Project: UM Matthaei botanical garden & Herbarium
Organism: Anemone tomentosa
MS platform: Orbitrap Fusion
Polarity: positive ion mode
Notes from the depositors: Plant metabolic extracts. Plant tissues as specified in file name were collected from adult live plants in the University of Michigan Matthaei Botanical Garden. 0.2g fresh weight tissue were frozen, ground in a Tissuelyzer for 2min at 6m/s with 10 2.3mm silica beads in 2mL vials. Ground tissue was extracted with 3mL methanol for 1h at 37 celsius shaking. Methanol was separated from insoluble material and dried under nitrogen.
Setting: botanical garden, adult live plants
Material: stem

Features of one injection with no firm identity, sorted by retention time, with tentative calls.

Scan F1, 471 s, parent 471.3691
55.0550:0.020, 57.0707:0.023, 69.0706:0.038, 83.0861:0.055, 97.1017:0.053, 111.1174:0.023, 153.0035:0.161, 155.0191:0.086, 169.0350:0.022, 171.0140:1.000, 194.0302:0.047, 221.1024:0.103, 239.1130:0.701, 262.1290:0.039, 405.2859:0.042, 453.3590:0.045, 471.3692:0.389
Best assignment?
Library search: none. No formula scored well. Small ions: 97.1017 C7H13+, 83.0861 C6H11+.

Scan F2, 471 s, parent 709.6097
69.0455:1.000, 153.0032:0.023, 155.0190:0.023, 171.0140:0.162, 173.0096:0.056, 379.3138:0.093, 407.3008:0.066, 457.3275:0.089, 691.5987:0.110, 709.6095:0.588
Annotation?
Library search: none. No formula scored well. Losses from the precursor: H2O to 691.5987. Small ions: 69.0455 C3H5N2+.

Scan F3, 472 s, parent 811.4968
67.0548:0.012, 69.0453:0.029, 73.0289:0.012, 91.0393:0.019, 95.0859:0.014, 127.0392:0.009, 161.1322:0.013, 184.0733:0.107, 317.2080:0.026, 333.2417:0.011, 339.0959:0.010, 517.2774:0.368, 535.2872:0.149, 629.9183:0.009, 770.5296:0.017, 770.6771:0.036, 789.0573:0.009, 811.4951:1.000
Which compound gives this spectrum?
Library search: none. No formula scored well. Small ions: 91.0393 C3H7O3+, 69.0453 C3H5N2+.

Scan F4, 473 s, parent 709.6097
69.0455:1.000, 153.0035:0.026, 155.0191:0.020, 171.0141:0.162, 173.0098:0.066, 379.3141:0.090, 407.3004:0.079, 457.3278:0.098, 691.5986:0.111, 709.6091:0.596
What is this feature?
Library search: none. No formula scored well. Losses from the precursor: H2O to 691.5986. Small ions: 69.0455 C3H5N2+.

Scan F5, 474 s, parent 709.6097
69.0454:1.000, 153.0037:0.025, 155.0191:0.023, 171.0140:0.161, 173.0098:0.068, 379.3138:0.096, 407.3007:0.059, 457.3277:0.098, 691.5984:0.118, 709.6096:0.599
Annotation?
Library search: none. No formula scored well. Losses from the precursor: H2O to 691.5984. Small ions: 69.0454 C3H5N2+.

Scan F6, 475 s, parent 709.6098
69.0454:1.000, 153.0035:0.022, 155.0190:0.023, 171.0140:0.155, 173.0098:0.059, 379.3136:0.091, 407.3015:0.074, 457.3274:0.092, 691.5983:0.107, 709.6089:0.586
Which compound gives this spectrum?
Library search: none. No formula scored well. Losses from the precursor: H2O to 691.5983. Small ions: 69.0454 C3H5N2+.

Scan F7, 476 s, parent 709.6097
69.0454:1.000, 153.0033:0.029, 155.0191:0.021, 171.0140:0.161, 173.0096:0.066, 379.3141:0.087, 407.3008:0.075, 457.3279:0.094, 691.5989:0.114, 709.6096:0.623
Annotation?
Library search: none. No formula scored well. Losses from the precursor: H2O to 691.5989. Small ions: 69.0454 C3H5N2+.

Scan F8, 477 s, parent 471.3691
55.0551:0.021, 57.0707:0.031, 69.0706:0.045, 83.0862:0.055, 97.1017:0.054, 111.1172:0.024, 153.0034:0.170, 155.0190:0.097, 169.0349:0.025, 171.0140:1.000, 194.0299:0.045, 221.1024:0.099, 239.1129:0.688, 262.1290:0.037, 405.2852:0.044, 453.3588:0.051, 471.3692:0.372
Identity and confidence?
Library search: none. No formula scored well. Small ions: 97.1017 C7H13+, 83.0862 C6H11+.

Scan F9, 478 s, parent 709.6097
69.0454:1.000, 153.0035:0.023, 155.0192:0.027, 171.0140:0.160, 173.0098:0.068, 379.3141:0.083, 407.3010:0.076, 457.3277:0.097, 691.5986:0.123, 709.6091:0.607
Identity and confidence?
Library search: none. No formula scored well. Losses from the precursor: H2O to 691.5986. Small ions: 69.0454 C3H5N2+.

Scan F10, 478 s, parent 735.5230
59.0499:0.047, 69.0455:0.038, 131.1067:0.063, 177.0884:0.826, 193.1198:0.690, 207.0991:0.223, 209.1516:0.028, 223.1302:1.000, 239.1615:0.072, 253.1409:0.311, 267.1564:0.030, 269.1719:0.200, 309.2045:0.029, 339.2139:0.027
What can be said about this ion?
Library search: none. Candidate ion formulas, none certain: C37H76NaO12+ (97% of fragment height).

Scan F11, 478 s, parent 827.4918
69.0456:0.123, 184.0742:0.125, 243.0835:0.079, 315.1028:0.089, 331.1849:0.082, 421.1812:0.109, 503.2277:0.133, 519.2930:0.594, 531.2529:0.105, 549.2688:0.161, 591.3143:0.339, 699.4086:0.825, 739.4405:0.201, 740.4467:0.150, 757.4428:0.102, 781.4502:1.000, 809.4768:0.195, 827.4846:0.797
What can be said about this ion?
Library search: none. No formula scored well. Losses from the precursor: C2H6O to 781.4502. Small ions: 69.0456 C3H5N2+.

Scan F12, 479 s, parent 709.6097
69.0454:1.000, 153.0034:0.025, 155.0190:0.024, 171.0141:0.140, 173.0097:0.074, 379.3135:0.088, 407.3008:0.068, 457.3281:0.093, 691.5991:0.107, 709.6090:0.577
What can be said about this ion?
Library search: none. No formula scored well. Losses from the precursor: H2O to 691.5991. Small ions: 69.0454 C3H5N2+.

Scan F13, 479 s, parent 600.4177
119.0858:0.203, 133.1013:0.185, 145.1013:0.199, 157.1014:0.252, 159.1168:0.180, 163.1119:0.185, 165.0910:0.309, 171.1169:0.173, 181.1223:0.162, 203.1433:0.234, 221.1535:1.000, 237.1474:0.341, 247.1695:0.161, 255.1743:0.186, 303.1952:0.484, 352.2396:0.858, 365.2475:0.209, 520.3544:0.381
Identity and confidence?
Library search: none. No formula scored well. Small ions: 171.1169 C13H15+, 163.1119 C11H15O+, 159.1168 C12H15+, 157.1014 C12H13+, 145.1013 C11H13+, 133.1013 C10H13+, 119.0858 C9H11+.

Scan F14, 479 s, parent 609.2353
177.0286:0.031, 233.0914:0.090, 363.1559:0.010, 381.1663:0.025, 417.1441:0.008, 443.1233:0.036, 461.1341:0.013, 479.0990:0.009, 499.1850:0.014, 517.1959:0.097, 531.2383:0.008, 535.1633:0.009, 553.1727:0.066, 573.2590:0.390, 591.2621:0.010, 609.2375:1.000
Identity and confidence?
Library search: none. No formula scored well. Losses from the precursor: HCl to 573.2590, C4H8 to 553.1727.

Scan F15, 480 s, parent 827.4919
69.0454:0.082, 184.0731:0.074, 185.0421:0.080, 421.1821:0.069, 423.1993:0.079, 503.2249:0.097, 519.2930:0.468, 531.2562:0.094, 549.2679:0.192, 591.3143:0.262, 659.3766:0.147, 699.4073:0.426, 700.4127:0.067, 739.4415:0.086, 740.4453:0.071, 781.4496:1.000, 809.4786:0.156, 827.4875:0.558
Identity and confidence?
Ion formula probably C45H72NaO12+. Another ion of the same compound would help confirm this.
Peak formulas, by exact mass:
827.4875 = C45H72NaO12+ (precursor)
809.4786 = C45H70NaO11+ loss of H2O
781.4496 = C43H66NaO11+ loss of C2H6O
531.2562 = C27H40NaO9+
519.2930 = C27H44NaO8+
503.2249 = C25H36NaO9+
423.1993 = C20H32NaO8+
185.0421 = C6H10NaO5+

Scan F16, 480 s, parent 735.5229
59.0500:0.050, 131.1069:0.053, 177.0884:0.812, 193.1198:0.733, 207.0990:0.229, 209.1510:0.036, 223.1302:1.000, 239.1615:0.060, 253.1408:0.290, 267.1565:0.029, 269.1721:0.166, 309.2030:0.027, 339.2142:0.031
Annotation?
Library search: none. Candidate ion formulas, none certain: C37H76NaO12+ (96% of fragment height). Small ions: 131.1069 C7H15O2+, 59.0500 C3H7O+.

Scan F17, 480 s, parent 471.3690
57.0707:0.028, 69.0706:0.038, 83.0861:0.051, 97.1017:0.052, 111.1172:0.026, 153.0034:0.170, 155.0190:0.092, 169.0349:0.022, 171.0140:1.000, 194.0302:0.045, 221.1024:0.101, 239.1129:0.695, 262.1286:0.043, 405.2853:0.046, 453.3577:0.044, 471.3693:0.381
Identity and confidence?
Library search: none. No formula scored well. Small ions: 97.1017 C7H13+, 83.0861 C6H11+.

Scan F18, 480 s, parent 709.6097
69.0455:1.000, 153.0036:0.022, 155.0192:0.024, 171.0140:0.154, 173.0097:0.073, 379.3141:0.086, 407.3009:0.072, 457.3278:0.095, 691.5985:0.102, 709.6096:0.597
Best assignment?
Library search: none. No formula scored well. Losses from the precursor: H2O to 691.5985. Small ions: 69.0455 C3H5N2+.

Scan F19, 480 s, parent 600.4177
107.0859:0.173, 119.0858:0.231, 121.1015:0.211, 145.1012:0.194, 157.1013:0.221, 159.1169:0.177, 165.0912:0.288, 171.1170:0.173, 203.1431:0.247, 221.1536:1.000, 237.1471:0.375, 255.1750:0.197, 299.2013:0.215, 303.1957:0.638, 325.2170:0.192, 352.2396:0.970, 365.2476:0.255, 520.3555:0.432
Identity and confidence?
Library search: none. No formula scored well. Small ions: 171.1170 C13H15+, 159.1169 C12H15+, 157.1013 C12H13+, 145.1012 C11H13+, 121.1015 C9H13+, 119.0858 C9H11+, 107.0859 C8H11+.

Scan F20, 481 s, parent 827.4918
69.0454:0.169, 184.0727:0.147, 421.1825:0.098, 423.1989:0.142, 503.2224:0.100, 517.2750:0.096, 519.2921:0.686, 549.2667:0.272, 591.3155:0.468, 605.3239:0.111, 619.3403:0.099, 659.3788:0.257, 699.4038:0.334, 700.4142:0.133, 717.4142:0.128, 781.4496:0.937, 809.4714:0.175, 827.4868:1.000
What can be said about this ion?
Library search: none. No formula scored well. Losses from the precursor: C2H6O to 781.4496. Small ions: 69.0454 C3H5N2+.

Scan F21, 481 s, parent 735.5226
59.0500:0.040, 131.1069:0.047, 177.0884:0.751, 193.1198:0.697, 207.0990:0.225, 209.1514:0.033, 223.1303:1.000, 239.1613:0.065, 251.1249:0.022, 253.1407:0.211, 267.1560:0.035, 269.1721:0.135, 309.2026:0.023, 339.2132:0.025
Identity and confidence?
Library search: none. Candidate ion formulas, none certain: C37H76NaO12+ (98% of fragment height).

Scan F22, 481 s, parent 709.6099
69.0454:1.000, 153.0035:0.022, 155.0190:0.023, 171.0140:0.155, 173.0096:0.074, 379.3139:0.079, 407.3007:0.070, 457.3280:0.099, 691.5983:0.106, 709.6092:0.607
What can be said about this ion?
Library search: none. No formula scored well. Losses from the precursor: H2O to 691.5983. Small ions: 69.0454 C3H5N2+.

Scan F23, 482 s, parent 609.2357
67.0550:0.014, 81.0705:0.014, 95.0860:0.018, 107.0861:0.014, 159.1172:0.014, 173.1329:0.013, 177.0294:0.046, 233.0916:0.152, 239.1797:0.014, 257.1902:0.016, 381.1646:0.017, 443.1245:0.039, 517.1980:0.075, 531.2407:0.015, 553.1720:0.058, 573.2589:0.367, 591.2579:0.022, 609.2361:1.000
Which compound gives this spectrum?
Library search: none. No formula scored well. Losses from the precursor: HCl to 573.2589, C4H8 to 553.1720.

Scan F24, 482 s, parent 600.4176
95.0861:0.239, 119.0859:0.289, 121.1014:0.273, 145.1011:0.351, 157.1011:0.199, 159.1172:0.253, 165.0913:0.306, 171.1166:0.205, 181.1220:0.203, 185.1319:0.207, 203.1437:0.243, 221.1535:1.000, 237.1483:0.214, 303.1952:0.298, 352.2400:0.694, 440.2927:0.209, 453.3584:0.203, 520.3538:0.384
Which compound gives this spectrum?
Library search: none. Candidate ion formulas, none certain: C36H59NO4P+ (100% of fragment height). Small ions: 171.1166 C13H15+, 159.1172 C12H15+, 157.1011 C12H13+, 145.1011 C11H13+, 121.1014 C9H13+, 119.0859 C9H11+, 95.0861 C7H11+.

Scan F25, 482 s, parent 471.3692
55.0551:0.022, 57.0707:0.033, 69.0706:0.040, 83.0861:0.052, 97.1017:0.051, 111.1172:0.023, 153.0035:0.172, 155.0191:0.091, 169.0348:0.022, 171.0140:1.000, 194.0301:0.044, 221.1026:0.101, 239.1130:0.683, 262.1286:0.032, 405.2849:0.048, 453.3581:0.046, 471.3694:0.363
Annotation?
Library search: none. No formula scored well. Small ions: 97.1017 C7H13+, 83.0861 C6H11+.
